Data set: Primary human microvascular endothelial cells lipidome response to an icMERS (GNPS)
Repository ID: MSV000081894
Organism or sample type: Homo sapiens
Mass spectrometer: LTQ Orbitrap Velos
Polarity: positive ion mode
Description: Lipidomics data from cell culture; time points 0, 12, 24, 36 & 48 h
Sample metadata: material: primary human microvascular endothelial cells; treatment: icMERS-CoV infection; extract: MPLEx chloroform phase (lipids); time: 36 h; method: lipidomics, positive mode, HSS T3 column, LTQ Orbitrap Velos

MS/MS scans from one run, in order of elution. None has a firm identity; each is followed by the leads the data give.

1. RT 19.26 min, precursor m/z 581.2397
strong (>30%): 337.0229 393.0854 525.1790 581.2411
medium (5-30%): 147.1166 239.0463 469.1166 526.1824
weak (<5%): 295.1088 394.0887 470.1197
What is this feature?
Losses from the precursor: C4H8 to 525.1790. By mass alone: 147.1166 C11H15+.

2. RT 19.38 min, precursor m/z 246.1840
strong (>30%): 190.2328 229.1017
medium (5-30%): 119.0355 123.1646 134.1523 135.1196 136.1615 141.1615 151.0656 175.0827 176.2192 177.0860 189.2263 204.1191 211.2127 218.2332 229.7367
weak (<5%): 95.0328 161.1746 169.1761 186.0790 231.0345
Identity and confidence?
Tentative composition C16H24NO+. A better scan would help confirm this. Much of the strong signal is not assigned to this ion.

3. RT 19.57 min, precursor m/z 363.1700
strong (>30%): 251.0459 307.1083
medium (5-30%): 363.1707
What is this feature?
Peaks explained: 307.1083 C16H20O4P+, 251.0459 C12H12O4P+. C20H28O4P+; most likely C20H27O4P as [M+H]+. No structure assigned. Likely class: Organic phosphoric acids and derivatives.
Ranked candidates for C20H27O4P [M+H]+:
  bis(4-tert-butylphenyl) hydrogen phosphate, CC(C)(C)c1ccc(OP(=O)(O)Oc2ccc(C(C)(C)C)cc2)cc1: 28%
  bis(2-tert-butylphenyl) hydrogen phosphate, CC(C)(C)c1ccccc1OP(=O)(O)Oc1ccccc1C(C)(C)C: 8%
  none of these: 64%

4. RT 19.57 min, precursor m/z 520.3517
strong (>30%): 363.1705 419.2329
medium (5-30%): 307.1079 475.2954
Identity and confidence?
Assigned ions: 475.2954 C28H44O4P+, 419.2329 C24H36O4P+, 363.1705 C20H28O4P+, 307.1079 C16H20O4P+. C30H51NO4P+; most likely C30H47O4P as [M+NH4]+. No structure assigned.
Ranked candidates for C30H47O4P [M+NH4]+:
  bis(2,4-ditert-butylphenyl) ethyl phosphate, CCOP(=O)(Oc1ccc(C(C)(C)C)cc1C(C)(C)C)Oc1ccc(C(C)(C)C)cc1C(C)(C)C: 37%
  none of these: 63%

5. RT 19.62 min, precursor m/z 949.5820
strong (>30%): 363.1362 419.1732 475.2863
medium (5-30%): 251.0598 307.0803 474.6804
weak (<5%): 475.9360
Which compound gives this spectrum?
Tentative composition C56H87O8P2+. A better scan would help confirm this.
Ranked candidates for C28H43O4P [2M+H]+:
  bis(2,4-ditert-butylphenyl) hydrogen phosphate, CC(C)(C)c1ccc(OP(=O)(O)Oc2ccc(C(C)(C)C)cc2C(C)(C)C)c(C(C)(C)C)c1: 29%
  bis(2,6-ditert-butylphenyl) hydrogen phosphate, CC(C)(C)c1cccc(C(C)(C)C)c1OP(=O)(O)Oc1c(C(C)(C)C)cccc1C(C)(C)C: 3%
  none of these: 68%

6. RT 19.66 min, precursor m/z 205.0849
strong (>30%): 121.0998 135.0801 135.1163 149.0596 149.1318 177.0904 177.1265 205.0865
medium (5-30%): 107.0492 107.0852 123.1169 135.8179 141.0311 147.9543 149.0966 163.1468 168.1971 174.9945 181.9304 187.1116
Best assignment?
Fragments: 149.0596 C9H9O2+, 135.0801 C9H11O+. Tentative composition C12H13O3+.

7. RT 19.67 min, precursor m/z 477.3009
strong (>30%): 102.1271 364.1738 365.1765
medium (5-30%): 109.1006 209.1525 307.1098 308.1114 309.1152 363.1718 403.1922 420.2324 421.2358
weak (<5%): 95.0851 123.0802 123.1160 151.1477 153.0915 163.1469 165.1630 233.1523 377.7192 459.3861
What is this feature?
By mass alone: 109.1006 C8H13+, 102.1271 C6H16N+.

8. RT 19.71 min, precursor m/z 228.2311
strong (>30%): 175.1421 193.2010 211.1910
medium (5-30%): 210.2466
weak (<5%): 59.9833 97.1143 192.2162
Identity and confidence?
Tentative composition C14H30NO+. A better scan would help confirm this.

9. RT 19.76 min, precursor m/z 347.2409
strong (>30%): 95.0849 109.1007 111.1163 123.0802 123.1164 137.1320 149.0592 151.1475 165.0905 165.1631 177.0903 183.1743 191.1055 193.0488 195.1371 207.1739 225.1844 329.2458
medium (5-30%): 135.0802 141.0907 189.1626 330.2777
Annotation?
By mass alone: 165.1631 C12H21+, 151.1475 C11H19+, 137.1320 C10H17+, 123.1164 C9H15+, 123.0802 C8H11O+, 111.1163 C8H15+, 109.1007 C8H13+, 95.0849 C7H11+.

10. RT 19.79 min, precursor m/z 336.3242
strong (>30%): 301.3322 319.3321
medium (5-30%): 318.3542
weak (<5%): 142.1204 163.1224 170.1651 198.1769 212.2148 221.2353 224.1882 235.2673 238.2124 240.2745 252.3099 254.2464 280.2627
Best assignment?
The ion is C22H42NO+. A better scan would help confirm this. Much of the strong signal is not assigned to this ion.

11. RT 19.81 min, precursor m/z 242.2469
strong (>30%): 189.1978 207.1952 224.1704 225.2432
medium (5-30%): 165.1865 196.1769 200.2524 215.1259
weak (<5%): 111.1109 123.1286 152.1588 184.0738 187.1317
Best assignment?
Tentative composition C15H32NO+.

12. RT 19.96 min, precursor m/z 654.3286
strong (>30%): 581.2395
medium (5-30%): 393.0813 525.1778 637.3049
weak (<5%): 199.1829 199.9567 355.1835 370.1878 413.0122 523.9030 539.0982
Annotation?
Fragments: 637.3049 C33H51O8P2+, 581.2395 C29H43O8P2+. Tentative composition C33H54NO8P2+.
Ranked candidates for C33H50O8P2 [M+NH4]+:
  CC(C)(C)c1ccc(OP2(=O)OCC3(CO2)COP(=O)(Oc2ccc(C(C)(C)C)cc2C(C)(C)C)OC3)c(C(C)(C)C)c1: 33%
  none of these: 67%

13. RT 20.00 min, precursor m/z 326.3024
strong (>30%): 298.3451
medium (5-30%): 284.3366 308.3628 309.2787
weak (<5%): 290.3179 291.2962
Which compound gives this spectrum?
The ion is C20H40NO2+. Much of the strong signal is not assigned to this ion.

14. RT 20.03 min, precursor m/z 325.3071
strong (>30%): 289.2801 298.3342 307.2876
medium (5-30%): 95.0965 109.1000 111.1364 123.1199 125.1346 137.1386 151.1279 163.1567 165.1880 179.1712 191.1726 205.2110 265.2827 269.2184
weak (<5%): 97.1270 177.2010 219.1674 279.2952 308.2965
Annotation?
The ion is C21H41O2+. A better scan would help confirm this. Much of the strong signal is not assigned to this ion.

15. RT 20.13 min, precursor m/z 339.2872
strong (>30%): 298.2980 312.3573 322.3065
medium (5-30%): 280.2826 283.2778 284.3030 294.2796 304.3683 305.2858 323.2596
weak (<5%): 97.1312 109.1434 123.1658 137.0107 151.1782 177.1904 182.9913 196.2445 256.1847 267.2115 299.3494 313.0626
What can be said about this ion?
The ion is C21H39O3+. A better scan would help confirm this. Much of the strong signal is not assigned to this ion.
